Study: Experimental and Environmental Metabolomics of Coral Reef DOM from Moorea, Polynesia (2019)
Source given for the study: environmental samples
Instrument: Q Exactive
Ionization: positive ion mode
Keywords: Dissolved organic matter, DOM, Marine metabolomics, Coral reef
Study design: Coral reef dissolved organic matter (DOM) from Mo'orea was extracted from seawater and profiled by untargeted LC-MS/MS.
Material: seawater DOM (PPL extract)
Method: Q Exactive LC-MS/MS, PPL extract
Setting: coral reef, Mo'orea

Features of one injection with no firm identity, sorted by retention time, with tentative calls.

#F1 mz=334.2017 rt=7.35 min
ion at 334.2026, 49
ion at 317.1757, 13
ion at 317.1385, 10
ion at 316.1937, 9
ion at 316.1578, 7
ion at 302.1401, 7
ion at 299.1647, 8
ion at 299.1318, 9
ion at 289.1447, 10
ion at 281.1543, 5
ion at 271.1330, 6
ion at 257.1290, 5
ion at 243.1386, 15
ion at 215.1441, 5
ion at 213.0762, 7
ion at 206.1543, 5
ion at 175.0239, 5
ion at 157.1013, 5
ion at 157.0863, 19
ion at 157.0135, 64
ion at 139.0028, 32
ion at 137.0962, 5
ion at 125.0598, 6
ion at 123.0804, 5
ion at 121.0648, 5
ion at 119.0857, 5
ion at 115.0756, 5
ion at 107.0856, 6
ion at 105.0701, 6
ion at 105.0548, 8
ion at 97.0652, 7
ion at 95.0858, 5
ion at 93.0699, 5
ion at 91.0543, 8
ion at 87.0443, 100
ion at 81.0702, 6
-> Ion C19H28NO4+, likely [M+NH4]+ of C19H24O4; structure open.
Annotated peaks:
  334.2026 = precursor
  317.1757 = C19H25O4+ loss of NH3
  299.1647 = C19H23O3+ loss of H2O + NH3
  289.1447 = C17H21O4+ loss of C2H7N
  281.1543 = C19H21O2+ loss of 2 H2O + NH3
  271.1330 = C17H19O3+ loss of C2H9NO
  243.1386 = C16H19O2+ loss of C3H9NO2
  215.1441 = C15H19O+
  206.1543 = C13H20NO+
  157.1013 = C12H13+
  157.0863 = C8H13O3+
  137.0962 = C9H13O+
  125.0598 = C7H9O2+
  123.0804 = C8H11O+
  121.0648 = C8H9O+
  119.0857 = C9H11+
  115.0756 = C6H11O2+
  107.0856 = C8H11+
  105.0701 = C8H9+
  105.0548 = C4H9O3+
  97.0652 = C6H9O+
  95.0858 = C7H11+
  93.0699 = C7H9+
  91.0543 = C7H7+
  87.0443 = C4H7O2+
  81.0702 = C6H9+

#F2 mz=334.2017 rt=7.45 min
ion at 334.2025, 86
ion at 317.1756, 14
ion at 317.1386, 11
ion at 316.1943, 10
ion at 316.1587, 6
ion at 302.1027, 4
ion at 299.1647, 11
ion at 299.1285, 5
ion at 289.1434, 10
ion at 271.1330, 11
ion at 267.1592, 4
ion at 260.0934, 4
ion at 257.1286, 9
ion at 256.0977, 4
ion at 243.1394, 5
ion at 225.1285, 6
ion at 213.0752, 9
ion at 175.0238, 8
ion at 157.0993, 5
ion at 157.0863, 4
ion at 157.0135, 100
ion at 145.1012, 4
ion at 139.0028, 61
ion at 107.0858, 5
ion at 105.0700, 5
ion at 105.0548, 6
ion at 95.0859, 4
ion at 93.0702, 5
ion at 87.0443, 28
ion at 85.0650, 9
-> Ion C19H28NO4+, likely [M+NH4]+ of C19H24O4; structure open.
Annotated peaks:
  334.2025 = precursor
  317.1756 = C19H25O4+ loss of NH3
  299.1647 = C19H23O3+ loss of H2O + NH3
  289.1434 = C17H21O4+ loss of C2H7N
  271.1330 = C17H19O3+ loss of C2H9NO
  267.1592 = C15H23O4+ loss of C4H5N
  225.1285 = C16H17O+
  157.0863 = C8H13O3+
  145.1012 = C11H13+
  107.0858 = C8H11+
  105.0700 = C8H9+
  105.0548 = C4H9O3+
  95.0859 = C7H11+
  93.0702 = C7H9+
  87.0443 = C4H7O2+
  85.0650 = C5H9O+

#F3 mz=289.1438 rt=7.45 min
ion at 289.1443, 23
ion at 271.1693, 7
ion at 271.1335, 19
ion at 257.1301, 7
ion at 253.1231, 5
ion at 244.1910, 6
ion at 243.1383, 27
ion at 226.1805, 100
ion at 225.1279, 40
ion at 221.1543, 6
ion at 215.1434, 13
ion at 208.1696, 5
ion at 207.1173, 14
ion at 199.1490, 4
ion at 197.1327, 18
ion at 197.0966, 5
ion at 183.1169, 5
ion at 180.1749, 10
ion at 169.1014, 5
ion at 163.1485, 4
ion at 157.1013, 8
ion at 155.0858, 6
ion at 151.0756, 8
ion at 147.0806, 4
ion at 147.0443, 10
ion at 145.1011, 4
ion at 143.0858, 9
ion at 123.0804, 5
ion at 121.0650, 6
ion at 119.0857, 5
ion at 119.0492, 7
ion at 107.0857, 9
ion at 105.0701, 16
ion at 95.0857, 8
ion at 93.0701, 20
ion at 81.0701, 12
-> Ion formula C17H21O4+; adduct and structure open.
Annotated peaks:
  289.1443 = precursor
  271.1335 = C17H19O3+ loss of H2O
  253.1231 = C17H17O2+ loss of 2 H2O
  243.1383 = C16H19O2+ loss of CH2O2
  225.1279 = C16H17O+ loss of CH2O2 + H2O
  215.1434 = C15H19O+ loss of C2H2O3
  207.1173 = C16H15+ loss of CH6O4
  199.1490 = C15H19+ loss of C2H2O4
  197.1327 = C15H17+ loss of C2H4O4
  197.0966 = C14H13O+ loss of C3H8O3
  183.1169 = C14H15+
  169.1014 = C13H13+
  157.1013 = C12H13+
  155.0858 = C12H11+
  151.0756 = C9H11O2+
  147.0806 = C10H11O+
  147.0443 = C9H7O2+
  145.1011 = C11H13+
  143.0858 = C11H11+
  123.0804 = C8H11O+
  121.0650 = C8H9O+
  119.0857 = C9H11+
  119.0492 = C8H7O+
  107.0857 = C8H11+
  105.0701 = C8H9+
  95.0857 = C7H11+
  93.0701 = C7H9+
  81.0701 = C6H9+

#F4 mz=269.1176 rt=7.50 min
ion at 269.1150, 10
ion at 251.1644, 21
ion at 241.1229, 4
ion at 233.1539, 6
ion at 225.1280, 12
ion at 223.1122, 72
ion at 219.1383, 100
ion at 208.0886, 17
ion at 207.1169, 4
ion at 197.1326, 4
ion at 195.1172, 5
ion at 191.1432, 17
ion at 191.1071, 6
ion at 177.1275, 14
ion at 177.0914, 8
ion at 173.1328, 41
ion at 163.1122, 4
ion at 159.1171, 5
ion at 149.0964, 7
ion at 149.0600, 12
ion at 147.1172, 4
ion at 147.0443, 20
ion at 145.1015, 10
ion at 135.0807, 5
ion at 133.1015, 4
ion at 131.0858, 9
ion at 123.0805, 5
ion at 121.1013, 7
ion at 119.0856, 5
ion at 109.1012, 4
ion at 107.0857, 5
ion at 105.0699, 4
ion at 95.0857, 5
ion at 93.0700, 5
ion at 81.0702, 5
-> Ion formula C17H17O3+; adduct and structure open.

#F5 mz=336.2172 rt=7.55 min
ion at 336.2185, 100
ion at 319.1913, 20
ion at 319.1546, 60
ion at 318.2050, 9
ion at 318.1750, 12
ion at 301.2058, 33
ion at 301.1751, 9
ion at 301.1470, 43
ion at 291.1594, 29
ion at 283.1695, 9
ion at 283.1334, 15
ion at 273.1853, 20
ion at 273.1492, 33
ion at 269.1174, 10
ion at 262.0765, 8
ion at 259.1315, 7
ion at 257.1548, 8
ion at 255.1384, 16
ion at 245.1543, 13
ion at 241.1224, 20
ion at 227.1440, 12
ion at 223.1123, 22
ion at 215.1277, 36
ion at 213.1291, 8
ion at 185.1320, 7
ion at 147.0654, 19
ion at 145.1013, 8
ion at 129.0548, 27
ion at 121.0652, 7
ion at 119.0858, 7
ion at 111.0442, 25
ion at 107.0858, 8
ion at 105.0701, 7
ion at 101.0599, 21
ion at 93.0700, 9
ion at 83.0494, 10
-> Ion C19H30NO4+, likely [M+NH4]+ of C19H26O4; structure open.
Annotated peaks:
  336.2185 = precursor
  319.1913 = C19H27O4+ loss of NH3
  291.1594 = C17H23O4+ loss of C2H7N
  283.1695 = C19H23O2+ loss of 2 H2O + NH3
  273.1853 = C18H25O2+ loss of CH5NO2
  273.1492 = C17H21O3+ loss of C2H9NO
  257.1548 = C17H21O2+ loss of C2H9NO2
  255.1384 = C17H19O2+ loss of C2H11NO2
  245.1543 = C16H21O2+ loss of C3H9NO2
  241.1224 = C16H17O2+ loss of C3H13NO2
  227.1440 = C16H19O+
  223.1123 = C16H15O+
  215.1277 = C11H19O4+
  185.1320 = C14H17+
  147.0654 = C6H11O4+
  145.1013 = C11H13+
  129.0548 = C6H9O3+
  121.0652 = C8H9O+
  119.0858 = C9H11+
  111.0442 = C6H7O2+
  107.0858 = C8H11+
  105.0701 = C8H9+
  101.0599 = C5H9O2+
  93.0700 = C7H9+
  83.0494 = C5H7O+

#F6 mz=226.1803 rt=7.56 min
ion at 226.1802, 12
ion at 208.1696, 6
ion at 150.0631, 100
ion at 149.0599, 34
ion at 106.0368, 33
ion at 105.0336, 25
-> Ion formula C13H24NO2+; adduct and structure open. This scan alone may not settle the call. Much of the strong signal is not assigned to this ion.

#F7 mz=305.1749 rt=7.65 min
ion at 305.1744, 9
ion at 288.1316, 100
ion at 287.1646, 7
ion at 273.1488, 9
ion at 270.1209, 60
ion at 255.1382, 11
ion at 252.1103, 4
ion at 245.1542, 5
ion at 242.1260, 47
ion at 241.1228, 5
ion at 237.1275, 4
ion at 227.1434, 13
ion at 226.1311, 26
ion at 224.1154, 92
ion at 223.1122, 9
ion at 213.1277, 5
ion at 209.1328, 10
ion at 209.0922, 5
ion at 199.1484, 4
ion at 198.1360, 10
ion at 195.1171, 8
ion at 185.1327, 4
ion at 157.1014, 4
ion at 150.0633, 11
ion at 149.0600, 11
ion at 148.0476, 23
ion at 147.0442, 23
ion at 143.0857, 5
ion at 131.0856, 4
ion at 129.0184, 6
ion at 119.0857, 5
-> Ion formula C18H25O4+; adduct and structure open. This scan alone may not settle the call. Much of the strong signal is not assigned to this ion.

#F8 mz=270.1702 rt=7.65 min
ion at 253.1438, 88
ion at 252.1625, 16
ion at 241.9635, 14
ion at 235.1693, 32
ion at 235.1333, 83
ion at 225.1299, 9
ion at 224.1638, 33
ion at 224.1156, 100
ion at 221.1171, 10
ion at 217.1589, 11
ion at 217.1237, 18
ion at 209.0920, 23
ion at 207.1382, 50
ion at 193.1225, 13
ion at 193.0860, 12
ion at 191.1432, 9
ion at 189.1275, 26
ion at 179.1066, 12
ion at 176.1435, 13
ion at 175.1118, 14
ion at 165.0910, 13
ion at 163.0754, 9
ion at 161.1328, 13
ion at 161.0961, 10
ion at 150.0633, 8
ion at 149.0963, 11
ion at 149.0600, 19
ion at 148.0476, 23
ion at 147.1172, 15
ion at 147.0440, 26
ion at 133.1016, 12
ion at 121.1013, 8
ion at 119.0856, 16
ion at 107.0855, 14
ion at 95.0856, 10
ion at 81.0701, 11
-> Ion C14H24NO4+, likely [M+NH4]+ of C14H20O4; structure open.
Annotated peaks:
  253.1438 = C14H21O4+ loss of NH3
  235.1333 = C14H19O3+ loss of H2O + NH3
  221.1171 = C13H17O3+ loss of CH7NO
  207.1382 = C13H19O2+ loss of CH5NO2
  193.1225 = C12H17O2+ loss of C2H7NO2
  193.0860 = C11H13O3+ loss of C3H11NO
  191.1432 = C13H19O+ loss of CH5NO3
  189.1275 = C13H17O+ loss of CH7NO3
  179.1066 = C11H15O2+ loss of C3H9NO2
  176.1435 = C12H18N+ loss of C2H6O4
  175.1118 = C12H15O+ loss of C2H9NO3
  165.0910 = C10H13O2+
  161.1328 = C12H17+
  161.0961 = C11H13O+
  149.0963 = C10H13O+
  147.1172 = C11H15+
  147.0440 = C9H7O2+
  133.1016 = C10H13+
  121.1013 = C9H13+
  119.0856 = C9H11+
  107.0855 = C8H11+
  95.0856 = C7H11+
  81.0701 = C6H9+

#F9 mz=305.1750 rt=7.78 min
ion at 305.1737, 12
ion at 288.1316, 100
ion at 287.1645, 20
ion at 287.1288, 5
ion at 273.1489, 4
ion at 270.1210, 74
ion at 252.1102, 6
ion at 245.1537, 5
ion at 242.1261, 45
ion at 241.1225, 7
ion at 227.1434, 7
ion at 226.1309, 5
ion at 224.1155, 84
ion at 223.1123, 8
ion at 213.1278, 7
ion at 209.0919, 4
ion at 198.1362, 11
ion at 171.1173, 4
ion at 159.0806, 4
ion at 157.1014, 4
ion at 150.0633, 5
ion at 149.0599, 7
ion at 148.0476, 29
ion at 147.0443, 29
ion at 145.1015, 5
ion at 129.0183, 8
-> Ion formula C18H25O4+; adduct and structure open. This scan alone may not settle the call. Much of the strong signal is not assigned to this ion.

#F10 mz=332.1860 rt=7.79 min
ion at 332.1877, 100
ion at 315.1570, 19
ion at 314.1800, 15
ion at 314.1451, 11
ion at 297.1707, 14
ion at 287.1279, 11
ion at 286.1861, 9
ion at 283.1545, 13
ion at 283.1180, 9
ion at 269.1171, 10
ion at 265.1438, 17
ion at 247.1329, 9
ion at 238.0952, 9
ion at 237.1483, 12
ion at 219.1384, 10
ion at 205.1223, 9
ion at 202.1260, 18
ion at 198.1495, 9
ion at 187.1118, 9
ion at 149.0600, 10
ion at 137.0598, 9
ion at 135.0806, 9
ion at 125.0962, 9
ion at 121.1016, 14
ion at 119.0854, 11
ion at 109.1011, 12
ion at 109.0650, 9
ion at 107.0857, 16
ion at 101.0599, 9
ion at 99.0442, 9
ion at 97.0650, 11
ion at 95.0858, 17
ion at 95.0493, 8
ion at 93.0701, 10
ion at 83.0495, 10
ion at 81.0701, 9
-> Ion formula C19H26NO4+; adduct and structure open.
Annotated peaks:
  332.1877 = precursor
  287.1279 = C17H19O4+ loss of C2H7N
  269.1171 = C17H17O3+ loss of C2H9NO
  265.1438 = C15H21O4+ loss of C4H5N
  247.1329 = C15H19O3+ loss of C4H7NO
  237.1483 = C14H21O3+ loss of C5H5NO
  219.1384 = C14H19O2+
  205.1223 = C13H17O2+
  198.1495 = C11H20NO2+
  187.1118 = C13H15O+
  149.0600 = C9H9O2+
  137.0598 = C8H9O2+
  135.0806 = C9H11O+
  125.0962 = C8H13O+
  121.1016 = C9H13+
  119.0854 = C9H11+
  109.1011 = C8H13+
  109.0650 = C7H9O+
  107.0857 = C8H11+
  101.0599 = C5H9O2+
  99.0442 = C5H7O2+
  97.0650 = C6H9O+
  95.0858 = C7H11+
  95.0493 = C6H7O+
  93.0701 = C7H9+
  83.0495 = C5H7O+
  81.0701 = C6H9+

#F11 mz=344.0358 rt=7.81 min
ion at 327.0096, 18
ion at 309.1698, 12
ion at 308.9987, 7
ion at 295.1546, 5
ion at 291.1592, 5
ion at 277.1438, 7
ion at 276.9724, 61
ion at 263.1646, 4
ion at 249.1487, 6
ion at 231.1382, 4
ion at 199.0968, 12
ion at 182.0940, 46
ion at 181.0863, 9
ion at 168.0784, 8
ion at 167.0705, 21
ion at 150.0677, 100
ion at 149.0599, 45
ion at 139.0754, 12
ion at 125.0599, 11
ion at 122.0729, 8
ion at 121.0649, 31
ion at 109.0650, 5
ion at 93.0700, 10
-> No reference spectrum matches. Formula candidates: C14H15ClNO5S+ 0.39. Precursor loses NH3 to 327.0096. By mass alone: 125.0599 C7H9O2+, 121.0649 C8H9O+, 109.0650 C7H9O+, 93.0700 C7H9+.

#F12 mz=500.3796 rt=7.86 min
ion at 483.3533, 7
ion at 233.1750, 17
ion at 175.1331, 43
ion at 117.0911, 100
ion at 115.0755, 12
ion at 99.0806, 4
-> [M+NH4]+ of C24H50O9, probably PPG (8), CC(O)COC(C)COC(C)COC(C)COC(C)COC(C)COC(C)COC(C)CO. Likely class: Organooxygen compounds.
Annotated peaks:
  483.3533 = C24H51O9+ loss of NH3
  233.1750 = C12H25O4+
  175.1331 = C9H19O3+
  117.0911 = C6H13O2+
  115.0755 = C6H11O2+
  99.0806 = C6H11O+
Structure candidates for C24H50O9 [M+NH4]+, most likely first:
  PPG (8), CC(O)COC(C)COC(C)COC(C)COC(C)COC(C)COC(C)COC(C)CO 0.77
  OCCCOCCCOCCCOCCCOCCCOCCCOCCCOCCCO 0.05
  CC(O)COC(C)COC(C)COC(C)COCC(C)OCC(C)OCC(C)OCC(C)O 0.04
  none of these 0.14

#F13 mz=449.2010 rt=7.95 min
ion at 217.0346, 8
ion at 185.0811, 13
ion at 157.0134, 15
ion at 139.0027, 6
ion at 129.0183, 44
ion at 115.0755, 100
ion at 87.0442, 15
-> Ion C20H33O11+, likely [M+H]+ of C20H32O11; structure open. Likely class: Carboxylic acids and derivatives.
Annotated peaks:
  217.0346 = C8H9O7+
  185.0811 = C9H13O4+
  157.0134 = C6H5O5+
  129.0183 = C5H5O4+
  115.0755 = C6H11O2+
  87.0442 = C4H7O2+

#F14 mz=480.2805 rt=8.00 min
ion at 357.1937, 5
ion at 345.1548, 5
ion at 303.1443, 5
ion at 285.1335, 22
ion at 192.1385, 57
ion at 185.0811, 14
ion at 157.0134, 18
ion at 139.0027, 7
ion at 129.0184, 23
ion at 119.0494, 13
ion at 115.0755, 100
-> Ion formula probably C22H42NO10+. This scan alone may not settle the call.
Annotated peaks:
  303.1443 = C14H23O7+
  192.1385 = C12H18NO+
  185.0811 = C9H13O4+
  157.0134 = C6H5O5+
  129.0184 = C5H5O4+
  119.0494 = C8H7O+
  115.0755 = C6H11O2+

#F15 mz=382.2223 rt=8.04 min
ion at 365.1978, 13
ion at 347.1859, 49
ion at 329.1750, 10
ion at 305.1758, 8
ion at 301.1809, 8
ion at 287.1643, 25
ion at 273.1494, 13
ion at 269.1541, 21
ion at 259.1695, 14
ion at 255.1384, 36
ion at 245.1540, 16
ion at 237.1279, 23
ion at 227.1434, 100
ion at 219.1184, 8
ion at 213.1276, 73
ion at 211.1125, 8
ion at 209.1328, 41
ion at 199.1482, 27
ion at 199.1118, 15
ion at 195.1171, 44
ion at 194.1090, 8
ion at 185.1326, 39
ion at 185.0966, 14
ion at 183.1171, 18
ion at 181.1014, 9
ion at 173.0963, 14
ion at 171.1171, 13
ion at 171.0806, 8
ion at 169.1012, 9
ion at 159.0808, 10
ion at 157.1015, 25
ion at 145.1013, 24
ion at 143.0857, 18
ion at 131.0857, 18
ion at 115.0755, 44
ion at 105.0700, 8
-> Ion C20H32NO6+, likely [M+NH4]+ of C20H28O6; structure open.
Annotated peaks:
  347.1859 = C20H27O5+ loss of H2O + NH3
  329.1750 = C20H25O4+ loss of 2 H2O + NH3
  305.1758 = C18H25O4+ loss of C2H7NO2
  301.1809 = C19H25O3+ loss of CH7NO3
  287.1643 = C18H23O3+ loss of C2H9NO3
  273.1494 = C17H21O3+
  269.1541 = C18H21O2+
  259.1695 = C17H23O2+
  255.1384 = C17H19O2+
  245.1540 = C16H21O2+
  237.1279 = C17H17O+
  209.1328 = C16H17+
  199.1482 = C15H19+
  199.1118 = C14H15O+
  195.1171 = C15H15+
  185.1326 = C14H17+
  185.0966 = C13H13O+
  183.1171 = C14H15+
  181.1014 = C14H13+
  173.0963 = C12H13O+
  171.1171 = C13H15+
  171.0806 = C12H11O+
  169.1012 = C13H13+
  159.0808 = C11H11O+
  157.1015 = C12H13+
  145.1013 = C11H13+
  143.0857 = C11H11+
  131.0857 = C10H11+
  115.0755 = C6H11O2+
  105.0700 = C8H9+

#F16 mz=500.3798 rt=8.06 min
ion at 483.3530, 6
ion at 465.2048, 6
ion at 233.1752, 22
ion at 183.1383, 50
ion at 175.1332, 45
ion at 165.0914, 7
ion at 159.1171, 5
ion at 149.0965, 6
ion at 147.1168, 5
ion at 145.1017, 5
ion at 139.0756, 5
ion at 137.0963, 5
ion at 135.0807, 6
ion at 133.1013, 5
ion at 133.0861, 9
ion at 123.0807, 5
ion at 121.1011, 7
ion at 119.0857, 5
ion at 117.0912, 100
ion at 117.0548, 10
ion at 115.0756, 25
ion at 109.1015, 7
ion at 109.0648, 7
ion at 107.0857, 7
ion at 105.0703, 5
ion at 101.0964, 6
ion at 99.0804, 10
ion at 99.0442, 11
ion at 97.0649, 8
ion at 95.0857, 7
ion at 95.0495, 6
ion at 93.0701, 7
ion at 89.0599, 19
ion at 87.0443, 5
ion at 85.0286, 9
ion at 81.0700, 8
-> [M+NH4]+ of C24H50O9; a weak lead is PPG (8), CC(O)COC(C)COC(C)COC(C)COC(C)COC(C)COC(C)COC(C)CO or something close to it. Likely class: Organooxygen compounds. This scan alone may not settle the call.
Annotated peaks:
  483.3530 = C24H51O9+ loss of NH3
  233.1752 = C12H25O4+
  183.1383 = C11H19O2+
  175.1332 = C9H19O3+
  165.0914 = C10H13O2+
  159.1171 = C12H15+
  149.0965 = C10H13O+
  147.1168 = C11H15+
  145.1017 = C11H13+
  139.0756 = C8H11O2+
  137.0963 = C9H13O+
  135.0807 = C9H11O+
  133.1013 = C10H13+
  133.0861 = C6H13O3+
  123.0807 = C8H11O+
  121.1011 = C9H13+
  119.0857 = C9H11+
  117.0912 = C6H13O2+
  117.0548 = C5H9O3+
  115.0756 = C6H11O2+
  109.1015 = C8H13+
  109.0648 = C7H9O+
  107.0857 = C8H11+
  105.0703 = C8H9+
  101.0964 = C6H13O+
  99.0804 = C6H11O+
  99.0442 = C5H7O2+
  97.0649 = C6H9O+
  95.0857 = C7H11+
  95.0495 = C6H7O+
  93.0701 = C7H9+
  89.0599 = C4H9O2+
  87.0443 = C4H7O2+
  85.0286 = C4H5O2+
  81.0700 = C6H9+
Structure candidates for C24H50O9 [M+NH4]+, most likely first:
  PPG (8), CC(O)COC(C)COC(C)COC(C)COC(C)COC(C)COC(C)COC(C)CO 0.17
  OCCCOCCCOCCCOCCCOCCCOCCCOCCCOCCCO 0.04
  none of these 0.79
